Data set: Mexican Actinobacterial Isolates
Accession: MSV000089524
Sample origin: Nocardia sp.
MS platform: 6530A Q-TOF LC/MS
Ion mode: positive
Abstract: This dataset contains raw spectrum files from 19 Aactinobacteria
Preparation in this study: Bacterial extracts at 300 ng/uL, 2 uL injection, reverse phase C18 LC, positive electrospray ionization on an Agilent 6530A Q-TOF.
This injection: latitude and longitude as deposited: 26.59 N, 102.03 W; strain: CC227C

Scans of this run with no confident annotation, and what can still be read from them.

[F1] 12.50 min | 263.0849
strong (>30%): 230.052 245.073 [C13H13N2OS+ (H2O lost)] 263.084 [C13H15N2O2S+ precursor]
medium (5-30%): 145.079 159.017 197.065 199.074 [C13H11O2+ (H4N2S lost)] 223.061
weak (<5%): 160.016 215.081
Result: Ion C13H15N2O2S+, likely [M+H]+ of C13H14N2O2S; structure open. This scan alone may not settle the call. (p = 0.78).
Candidates for C13H14N2O2S [M+H]+, with the chance of each: COc1cc(-c2ccccn2)nc(CO)c1SC, p=0.38 | other, p=0.62

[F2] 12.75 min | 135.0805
strong (>30%): 107.084 [C8H11+ (CO lost)]
medium (5-30%): 79.053 [C6H7+ (C3H4O lost)] 105.067 107.978
weak (<5%): 106.098
Result: Ion C9H11O+, likely [M+H]+ of C9H10O; structure open. (p = 0.85).
Candidates for C9H10O [M+H]+, with the chance of each: 3,4-Dimethylbenzaldehyde, Cc1ccc(C=O)cc1C, p=0.15 | 2,4-Dimethylbenzaldehyde, Cc1ccc(C=O)c(C)c1, p=0.07 | 3,5-Dimethylbenzaldehyde, Cc1cc(C)cc(C=O)c1, p=0.04 | other, p=0.74

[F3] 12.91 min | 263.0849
strong (>30%): 230.052
medium (5-30%): 199.078 229.047 230.913 245.076 [C13H13N2OS+ (H2O lost)] 263.084 [C13H15N2O2S+ precursor]
weak (<5%): 200.033 260.950
Result: Ion C13H15N2O2S+, likely [M+H]+ of C13H14N2O2S; structure open. (p = 0.88).
Candidates for C13H14N2O2S [M+H]+, with the chance of each: COc1cc(-c2ccccn2)nc(CO)c1SC, p=0.46 | other, p=0.54

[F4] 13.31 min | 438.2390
strong (>30%): 147.042 204.099 292.198 [C16H26N3O2+ (C9H6O2 lost)]
medium (5-30%): 65.037 [C5H5+] 72.075 112.111 [C7H14N+] 203.125 218.115 275.175 [C16H23N2O2+ (C9H9NO2 lost)]
weak (<5%): 147.874
Result: Tentatively Dicoumaroyl Spermidine, O=C(C=Cc1ccc(O)cc1)NCCCCNCCCNC(=O)C=Cc1ccc(O)cc1 (C25H31N3O4, [M+H]+). (p = 0.50).
Candidates for C25H31N3O4 [M+H]+, with the chance of each: Dicoumaroyl Spermidine, O=C(C=Cc1ccc(O)cc1)NCCCCNCCCNC(=O)C=Cc1ccc(O)cc1, p=0.50 | O=C1CC(c2ccc(O)cc2)NCCCN(C(=O)C=Cc2ccc(O)cc2)CCCCN1, p=0.09 | O=C1CC(c2ccc(O)cc2)NCCCCN(C(=O)C=Cc2ccc(O)cc2)CCCN1 (in silico), p=0.03 | other, p=0.38

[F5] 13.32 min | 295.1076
strong (>30%): 259.087 [C17H11N2O+ (2 H2O lost)] 277.097 [C17H13N2O2+ (H2O lost)]
medium (5-30%): 57.068 217.076 [C15H9N2+ (C2H6O3 lost)] 229.072 232.083 234.053 [C15H8NO2+ (C2H7NO lost)] 258.066 263.017
weak (<5%): 219.070 259.316 273.313 277.289
Result: Ion C17H15N2O3+, likely [M+H]+ of C17H14N2O3; structure open. (p = 0.88)

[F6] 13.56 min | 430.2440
strong (>30%): 159.063 [C7H11O4+] 216.121 [C10H18NO4+]
medium (5-30%): 81.069 [C6H9+] 84.079 [C5H10N+ tetrahydropyridinium (piperidine type)] 99.044 [C5H7O2+] 102.091 [C5H12NO+] 116.072 [C5H10NO2+] 123.114 176.089 184.096 [C9H14NO3+] 242.130
weak (<5%): 58.062 95.081 126.053 [C6H8NO2+] 161.071
Result: [M+H]+ of C21H35NO8, probably COC(=O)CCC(=O)OCCN1C(C)(C)CC(OC(=O)CCC(=O)OC)CC1(C)C. (p = 0.75).
Candidates for C21H35NO8 [M+H]+, with the chance of each: COC(=O)CCC(=O)OCCN1C(C)(C)CC(OC(=O)CCC(=O)OC)CC1(C)C, p=0.75 | other, p=0.25

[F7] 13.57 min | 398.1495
strong (>30%): 182.049 248.095 266.107 [C11H16N5OS+ (C5H8O4 lost)]
medium (5-30%): 55.020 194.047 205.055
weak (<5%): 133.057 151.003
Result: Tentatively 2-Methylthioribosyl-trans-zeatin, CSc1nc(NCC=C(C)CO)c2ncn(C3OC(CO)C(O)C3O)c2n1 (C16H23N5O5S, [M+H]+). (p = 0.69).
Candidates for C16H23N5O5S [M+H]+, with the chance of each: 2-Methylthioribosyl-trans-zeatin, CSc1nc(NCC=C(C)CO)c2ncn(C3OC(CO)C(O)C3O)c2n1, p=0.69 | other, p=0.31

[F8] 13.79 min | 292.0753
strong (>30%): 183.076 [C8H11N2O3+ (C5H3NS lost)] 212.080 [C12H10N3O+ (CH4O2S lost)] 218.049 225.055 [C11H13O3S+ (C2HN3 lost)] 228.075 [C12H10N3O2+ (CH4OS lost)] 242.050 260.044 277.057
medium (5-30%): 147.041 184.087 [C11H10N3+ (C2H4O3S lost)] 187.026 198.087 200.081 [C11H10N3O+ (C2H4O2S lost)] 201.095 203.212 213.092 247.029 265.058
Result: Ion formula C13H14N3O3S+; adduct and structure open. This scan alone may not settle the call. (p = 0.92)

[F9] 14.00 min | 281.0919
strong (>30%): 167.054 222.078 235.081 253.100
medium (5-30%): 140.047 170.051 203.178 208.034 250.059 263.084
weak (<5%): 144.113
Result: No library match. Formula candidates: C9H18N2O6P+ 0.10.

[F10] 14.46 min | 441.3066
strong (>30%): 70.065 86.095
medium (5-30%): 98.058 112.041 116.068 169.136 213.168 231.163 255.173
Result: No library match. No formula scored well. Small ions: 86.095 C5H12N+, 70.065 C4H8N+. Possible markers: 86.095 (leucine or isoleucine immonium), 70.065 (proline immonium).

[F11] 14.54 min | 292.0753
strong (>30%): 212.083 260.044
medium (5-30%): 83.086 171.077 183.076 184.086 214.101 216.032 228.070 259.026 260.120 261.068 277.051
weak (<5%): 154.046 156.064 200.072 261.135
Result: Ion formula C13H14N3O3S+; adduct and structure open. Much of the strong signal is not assigned to this ion.

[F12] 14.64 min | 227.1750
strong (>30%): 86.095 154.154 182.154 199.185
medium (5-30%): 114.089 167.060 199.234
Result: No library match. No formula scored well. Precursor loses CH3NO to 182.154. Small ions: 86.095 C5H12N+. Possible markers: 86.095 (leucine or isoleucine immonium).

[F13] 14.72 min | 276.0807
strong (>30%): 244.055 [C12H10N3OS+ (CH4O lost)] 276.081 [C13H14N3O2S+ precursor]
medium (5-30%): 159.095 171.051 201.043 210.064 [C12H8N3O+ (CH6OS lost)] 212.081 [C12H10N3O+ (CH4OS lost)] 229.029 243.042 258.063
weak (<5%): 152.014 211.066 214.040 216.032 216.082 242.033
Result: [M+H]+ of C13H13N3O2S; a weak lead is Collismycin A, COc1cc(-c2ccccn2)nc(C=NO)c1SC or something close to it. This scan alone may not settle the call. (p = 0.67).
Candidates for C13H13N3O2S [M+H]+, with the chance of each: Collismycin A, COc1cc(-c2ccccn2)nc(C=NO)c1SC, p=0.34 | other, p=0.66

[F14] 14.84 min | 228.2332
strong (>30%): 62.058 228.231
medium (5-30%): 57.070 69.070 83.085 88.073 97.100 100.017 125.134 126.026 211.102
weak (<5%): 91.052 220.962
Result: Ion formula C14H30NO+; adduct and structure open. This scan alone may not settle the call.

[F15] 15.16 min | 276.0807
strong (>30%): 244.052 [C12H10N3OS+ (CH4O lost)] 276.083 [C13H14N3O2S+ precursor]
medium (5-30%): 129.049 [C5H9N2S+ (C8H5NO2 lost)] 145.095 184.067 188.047 199.082 215.044 216.072 231.058 [C12H11N2OS+ (CH3NO lost)] 258.072 [C13H12N3OS+ (H2O lost)]
weak (<5%): 111.041 171.086 187.030 [C10H7N2S+ (C3H7NO2 lost)] 194.058 [C13H8NO+ (H6N2OS lost)] 210.063 214.038 235.088
Result: [M+H]+ of C13H13N3O2S; a weak lead is Collismycin A, COc1cc(-c2ccccn2)nc(C=NO)c1SC or something close to it. Class: Pyridines and derivatives. (p = 0.67).
Candidates for C13H13N3O2S [M+H]+, with the chance of each: Collismycin A, COc1cc(-c2ccccn2)nc(C=NO)c1SC, p=0.33 | other, p=0.67
